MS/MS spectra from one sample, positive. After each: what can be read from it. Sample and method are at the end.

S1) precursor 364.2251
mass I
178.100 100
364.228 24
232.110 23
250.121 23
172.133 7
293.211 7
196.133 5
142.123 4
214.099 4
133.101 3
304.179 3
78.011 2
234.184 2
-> Fragments with one fitting formula: 172.133 C9H18NO2+. Ranked ion formulas (unconfirmed): C17H35NO5P+ (85% of fragment height). Eluted at 887 s.

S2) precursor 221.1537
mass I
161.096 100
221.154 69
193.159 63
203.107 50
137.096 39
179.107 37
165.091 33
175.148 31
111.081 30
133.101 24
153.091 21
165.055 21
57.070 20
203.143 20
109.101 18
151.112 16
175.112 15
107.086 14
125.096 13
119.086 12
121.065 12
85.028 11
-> Likely formula C14H20O2 ([M+H]+, ion C14H21O2+). Eluted at 891 s.
Assigned peaks: 221.154 C14H21O2+ precursor; 203.143 C14H19O+; 193.159 C13H21O+; 179.107 C11H15O2+; 175.148 C13H19+; 175.112 C12H15O+; 165.091 C10H13O2+; 161.096 C11H13O+; 153.091 C9H13O2+; 151.112 C10H15O+; 137.096 C9H13O+; 133.101 C10H13+; 125.096 C8H13O+; 121.065 C8H9O+; 119.086 C9H11+; 111.081 C7H11O+; 109.101 C8H13+; 107.086 C8H11+; 85.028 C4H5O2+; 57.070 C4H9+
Possible structures for C14H20O2 [M+H]+ (probability): 2,6-Di-tert-butyl-1,4-benzoquinone, CC(C)(C)C1=CC(=O)C=C(C(C)(C)C)C1=O (0.15); 3,5-Di-tert-butyl-o-benzoquinone, CC(C)(C)C1=CC(=O)C(=O)C(C(C)(C)C)=C1 (0.07); CC(C)(C)C1=CC(=O)C(C(C)(C)C)=CC1=O (0.05); other (0.73)

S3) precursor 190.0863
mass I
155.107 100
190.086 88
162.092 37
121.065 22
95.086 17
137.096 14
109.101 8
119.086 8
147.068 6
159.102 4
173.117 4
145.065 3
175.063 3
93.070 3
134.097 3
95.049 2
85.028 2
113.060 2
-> The ion is C11H12NO2+. Eluted at 909 s.

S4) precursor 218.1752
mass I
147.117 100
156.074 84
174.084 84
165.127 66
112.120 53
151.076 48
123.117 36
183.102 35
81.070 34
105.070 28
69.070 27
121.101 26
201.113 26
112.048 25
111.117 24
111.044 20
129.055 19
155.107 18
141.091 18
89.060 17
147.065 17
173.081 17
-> Likely formula C11H20O3 ([M+NH4]+, ion C11H24NO3+). Eluted at 909 s.

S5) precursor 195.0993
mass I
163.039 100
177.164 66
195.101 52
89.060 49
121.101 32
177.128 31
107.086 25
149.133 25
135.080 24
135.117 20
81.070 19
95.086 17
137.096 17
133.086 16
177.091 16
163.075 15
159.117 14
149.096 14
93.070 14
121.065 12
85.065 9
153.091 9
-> Fragments with one fitting formula: 153.091 C9H13O2+, 133.086 C6H13O3+, 121.065 C8H9O+, 95.086 C7H11+, 89.060 C4H9O2+, 85.065 C5H9O+, 81.070 C6H9+. Possible markers: 133.086 (polyethylene glycol unit), 89.060 (polyethylene glycol unit). Eluted at 909 s.

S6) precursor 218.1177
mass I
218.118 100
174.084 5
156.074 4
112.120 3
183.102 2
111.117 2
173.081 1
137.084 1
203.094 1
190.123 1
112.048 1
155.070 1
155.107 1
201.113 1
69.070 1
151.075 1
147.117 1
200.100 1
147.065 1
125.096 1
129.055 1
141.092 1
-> Losses from the precursor: CO to 190.123. Fragments with one fitting formula: 147.117 C11H15+, 125.096 C8H13O+, 69.070 C5H9+. Eluted at 913 s.

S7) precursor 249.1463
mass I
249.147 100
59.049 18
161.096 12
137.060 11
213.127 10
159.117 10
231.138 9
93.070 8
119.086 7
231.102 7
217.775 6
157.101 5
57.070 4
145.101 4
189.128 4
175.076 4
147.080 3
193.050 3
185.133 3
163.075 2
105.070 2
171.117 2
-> Tentative composition C13H22NaO3+. Another ion of the same compound would help confirm this. Eluted at 914 s.
Assigned peaks: 249.147 C13H22NaO3+ precursor; 189.128 C13H17O+; 171.117 C13H15+; 161.096 C11H13O+; 159.117 C12H15+; 157.101 C12H13+; 147.080 C10H11O+; 145.101 C11H13+; 137.060 C8H9O2+; 119.086 C9H11+; 105.070 C8H9+; 93.070 C7H9+; 59.049 C3H7O+; 57.070 C4H9+

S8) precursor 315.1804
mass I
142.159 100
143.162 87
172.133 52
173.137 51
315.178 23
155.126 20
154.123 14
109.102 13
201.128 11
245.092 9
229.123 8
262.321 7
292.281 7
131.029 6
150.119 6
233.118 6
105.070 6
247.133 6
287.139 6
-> The ion is C16H27O6+. Another ion of the same compound would help confirm this. Some main peaks are unassigned, so the spectrum may be mixed. Eluted at 915 s.

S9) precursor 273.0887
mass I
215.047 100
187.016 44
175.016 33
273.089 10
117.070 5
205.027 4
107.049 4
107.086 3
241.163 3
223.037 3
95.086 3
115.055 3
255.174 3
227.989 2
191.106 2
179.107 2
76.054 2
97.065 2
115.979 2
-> Tentative composition C12H18O5P+. Eluted at 917 s.
Assigned peaks: 273.089 C12H18O5P+ precursor; 215.047 C9H12O4P+; 205.027 C7H10O5P+; 187.016 C7H8O4P+; 175.016 C6H8O4P+; 117.070 C9H9+

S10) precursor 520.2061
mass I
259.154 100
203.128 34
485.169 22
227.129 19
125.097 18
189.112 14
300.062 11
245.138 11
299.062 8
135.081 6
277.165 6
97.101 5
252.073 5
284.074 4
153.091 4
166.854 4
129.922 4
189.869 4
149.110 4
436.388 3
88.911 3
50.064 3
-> Likely formula C19H34O13S ([M+NH4]+, ion C19H38NO13S+). Eluted at 923 s.
Assigned peaks: 485.169 C19H33O12S+; 299.062 C9H15O11+; 284.074 C16H14NO2S+; 277.165 C13H25O6+; 259.154 C13H23O5+; 245.138 C12H21O5+; 227.129 C12H19O4+; 203.128 C10H19O4+; 189.112 C9H17O4+; 135.081 C9H11O+; 125.097 C8H13O+; 97.101 C7H13+
Possible structures for C19H34O13S [M+NH4]+ (probability): COC(=O)CCCCCCCC(=O)OCC(O)COC1OC(CS(=O)(=O)O)C(O)C(O)C1O (in silico) (0.15); COC(=O)CCCCCCCC(=O)OCC(CO)OC1OC(CS(=O)(=O)O)C(O)C(O)C1O (in silico) (0.03); other (0.82)

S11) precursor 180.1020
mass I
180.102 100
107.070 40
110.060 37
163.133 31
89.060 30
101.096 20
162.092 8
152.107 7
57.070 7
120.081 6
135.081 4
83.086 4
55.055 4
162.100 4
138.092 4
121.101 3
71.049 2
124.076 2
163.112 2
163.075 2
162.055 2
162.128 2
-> Likely formula C10H13NO2 ([M+H]+, ion C10H14NO2+). Eluted at 923 s.
Assigned peaks: 180.102 C10H14NO2+ precursor; 163.075 C10H11O2+; 162.092 C10H12NO+; 152.107 C9H14NO+; 138.092 C8H12NO+; 135.081 C9H11O+; 124.076 C7H10NO+; 120.081 C8H10N+; 110.060 C6H8NO+; 83.086 C6H11+; 71.049 C4H7O+; 57.070 C4H9+; 55.055 C4H7+

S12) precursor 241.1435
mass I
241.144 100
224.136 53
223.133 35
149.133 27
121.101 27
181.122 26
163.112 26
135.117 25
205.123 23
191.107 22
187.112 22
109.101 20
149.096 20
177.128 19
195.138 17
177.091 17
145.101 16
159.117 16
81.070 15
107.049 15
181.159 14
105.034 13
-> Likely formula C13H20O4 ([M+H]+, ion C13H21O4+). Eluted at 924 s.
Assigned peaks: 241.144 C13H21O4+ precursor; 223.133 C13H19O3+; 205.123 C13H17O2+; 195.138 C12H19O2+; 191.107 C12H15O2+; 187.112 C13H15O+; 181.122 C11H17O2+; 177.128 C12H17O+; 177.091 C11H13O2+; 163.112 C11H15O+; 159.117 C12H15+; 149.133 C11H17+; 149.096 C10H13O+; 145.101 C11H13+; 135.117 C10H15+; 109.101 C8H13+; 107.049 C7H7O+; 105.034 C7H5O+; 81.070 C6H9+

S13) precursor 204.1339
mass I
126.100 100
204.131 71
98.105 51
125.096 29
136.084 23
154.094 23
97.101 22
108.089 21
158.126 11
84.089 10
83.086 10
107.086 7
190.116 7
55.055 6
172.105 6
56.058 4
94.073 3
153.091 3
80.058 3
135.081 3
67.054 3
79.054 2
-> Fragments with one fitting formula: 83.086 C6H11+, 55.055 C4H7+. Eluted at 927 s.

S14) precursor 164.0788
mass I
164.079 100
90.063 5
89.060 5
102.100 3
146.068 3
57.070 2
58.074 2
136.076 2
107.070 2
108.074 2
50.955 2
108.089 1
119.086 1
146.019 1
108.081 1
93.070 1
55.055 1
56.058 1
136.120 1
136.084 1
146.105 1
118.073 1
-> The ion is C10H11O2+. The selected precursor is its M+1 isotope peak. Eluted at 932 s.

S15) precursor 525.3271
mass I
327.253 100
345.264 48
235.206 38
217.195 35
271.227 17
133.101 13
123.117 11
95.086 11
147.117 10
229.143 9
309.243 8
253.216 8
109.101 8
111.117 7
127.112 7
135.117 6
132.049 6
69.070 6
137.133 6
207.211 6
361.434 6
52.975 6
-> Tentatively the lipid MGMG 16:0;O2 (C25H48O11, [M+H]+). Eluted at 940 s.
Assigned peaks: 345.264 C19H37O5+; 327.253 C19H35O4+; 271.227 C16H31O3+; 253.216 C16H29O2+; 235.206 C16H27O+; 229.143 C12H21O4+; 217.195 C16H25+; 207.211 C15H27+; 147.117 C11H15+; 137.133 C10H17+; 135.117 C10H15+; 133.101 C10H13+; 127.112 C8H15O+; 123.117 C9H15+; 111.117 C8H15+; 109.101 C8H13+; 95.086 C7H11+; 69.070 C5H9+

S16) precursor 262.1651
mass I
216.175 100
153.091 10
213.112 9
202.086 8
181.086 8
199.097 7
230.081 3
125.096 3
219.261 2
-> The ion is C12H24NO5+. A better scan would help confirm this. Some main peaks are unassigned, so the spectrum may be mixed. Eluted at 943 s.

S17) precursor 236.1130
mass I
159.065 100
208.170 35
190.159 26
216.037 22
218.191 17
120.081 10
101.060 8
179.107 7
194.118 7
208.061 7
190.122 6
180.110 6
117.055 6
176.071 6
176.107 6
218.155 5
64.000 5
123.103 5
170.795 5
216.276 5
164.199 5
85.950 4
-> Tentative composition C9H18NO6+. Eluted at 944 s.
Assigned peaks: 159.065 C7H11O4+; 117.055 C5H9O3+; 101.060 C5H9O2+
Possible structures for C9H14O6 [M+NH4]+ (probability): triacetin, CC(=O)OCC(COC(C)=O)OC(C)=O (0.43); other (0.57)

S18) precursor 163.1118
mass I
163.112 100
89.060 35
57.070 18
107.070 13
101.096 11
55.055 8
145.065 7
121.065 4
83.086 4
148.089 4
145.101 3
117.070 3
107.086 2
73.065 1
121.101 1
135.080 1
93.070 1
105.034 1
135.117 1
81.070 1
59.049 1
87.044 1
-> The ion is C11H15O+. May be an in-source fragment. Eluted at 948 s.

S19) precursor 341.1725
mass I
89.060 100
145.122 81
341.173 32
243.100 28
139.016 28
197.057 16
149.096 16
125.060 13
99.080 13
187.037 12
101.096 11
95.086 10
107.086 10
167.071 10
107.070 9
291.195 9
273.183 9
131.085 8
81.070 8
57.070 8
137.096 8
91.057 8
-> Tentative composition C14H30O7P+. Eluted at 948 s.
Assigned peaks: 341.173 C14H30O7P+ precursor; 243.100 C8H20O6P+; 197.057 C6H14O5P+; 187.037 C4H12O6P+; 167.071 C9H11O3+; 149.096 C10H13O+; 145.122 C8H17O2+; 139.016 C3H8O4P+; 137.096 C9H13O+; 131.085 C10H11+; 125.060 C7H9O2+; 107.086 C8H11+; 107.070 C4H11O3+; 101.096 C6H13O+; 99.080 C6H11O+; 95.086 C7H11+; 89.060 C4H9O2+; 81.070 C6H9+; 57.070 C4H9+

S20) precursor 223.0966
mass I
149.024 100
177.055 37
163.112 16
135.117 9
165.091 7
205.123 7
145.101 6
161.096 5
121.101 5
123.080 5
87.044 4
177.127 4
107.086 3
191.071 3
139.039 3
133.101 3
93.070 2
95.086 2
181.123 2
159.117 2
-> Tentatively Diethyl phthalate, CCOC(=O)c1ccccc1C(=O)OCC or a related isomer (C12H14O4, [M+H]+). Eluted at 951 s.
Assigned peaks: 177.055 C10H9O3+; 165.091 C10H13O2+; 161.096 C11H13O+; 149.024 C8H5O3+; 145.101 C11H13+; 135.117 C10H15+; 123.080 C8H11O+; 87.044 C4H7O2+
Possible structures for C12H14O4 [M+H]+ (probability): Diethyl phthalate, CCOC(=O)c1ccccc1C(=O)OCC (0.23); other (0.77)

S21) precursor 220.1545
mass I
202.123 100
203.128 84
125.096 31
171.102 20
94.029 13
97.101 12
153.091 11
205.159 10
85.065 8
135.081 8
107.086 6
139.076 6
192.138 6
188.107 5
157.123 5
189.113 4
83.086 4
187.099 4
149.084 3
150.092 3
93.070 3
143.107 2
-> Likely formula C10H18O4 ([M+NH4]+, ion C10H22NO4+). Eluted at 952 s.
Assigned peaks: 203.128 C10H19O4+; 189.113 C9H17O4+; 171.102 C9H15O3+; 157.123 C9H17O2+; 153.091 C9H13O2+; 139.076 C8H11O2+; 135.081 C9H11O+; 125.096 C8H13O+; 107.086 C8H11+; 97.101 C7H13+; 85.065 C5H9O+
Possible structures for C10H18O4 [M+NH4]+ (probability): COC(=O)CCCCCCCC(=O)O (0.09); Sebacic acid, O=C(O)CCCCCCCCC(=O)O (0.06); other (0.85)

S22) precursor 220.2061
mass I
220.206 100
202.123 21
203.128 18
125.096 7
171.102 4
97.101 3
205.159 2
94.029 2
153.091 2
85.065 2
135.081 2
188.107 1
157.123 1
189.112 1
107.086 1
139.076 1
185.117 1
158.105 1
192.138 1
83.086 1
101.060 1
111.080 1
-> Fragments with one fitting formula: 97.101 C7H13+. Eluted at 952 s.

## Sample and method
Source given for the study: environmental samples
Study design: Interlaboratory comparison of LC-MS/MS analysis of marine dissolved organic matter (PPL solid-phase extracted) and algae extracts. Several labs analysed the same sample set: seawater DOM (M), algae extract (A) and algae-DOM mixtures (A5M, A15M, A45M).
Extract: PPL solid-phase extraction
Method: laboratory 24
Material: algae extract
Data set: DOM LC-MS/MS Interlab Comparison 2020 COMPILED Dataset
